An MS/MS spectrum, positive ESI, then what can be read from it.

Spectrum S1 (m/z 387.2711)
strong (>30%): 70.065 [C4H8N+] 72.081 [C4H10N+] 84.045 [C4H6NO+] 84.081 [C5H10N+] 86.097 [C5H12N+] 132.102 [C6H14NO2+] 387.272 [C17H35N6O4+ precursor]
medium (5-30%): 129.066 [C5H9N2O2+] 129.103 [C6H13N2O+] 240.098
Call: Best ion formula, uncertain: C17H35N6O4+. This scan alone may not settle the call. Eluted at 0.8 min.
Possible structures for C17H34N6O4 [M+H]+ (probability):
  Arg-Val-Ile, CCC(C)C(NC(=O)C(NC(=O)C(N)CCCN=C(N)N)C(C)C)C(=O)O (0.10)
  Arg-Val-Leu, CC(C)CC(NC(=O)C(NC(=O)C(N)CCCN=C(N)N)C(C)C)C(=O)O (0.06)
  none of these (0.84)

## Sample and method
Sample origin: Homo sapiens
Instrument: Q Exactive
Preparation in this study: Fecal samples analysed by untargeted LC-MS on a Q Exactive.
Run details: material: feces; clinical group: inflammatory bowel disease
Dataset: IBD Stool Samples Metabolomics
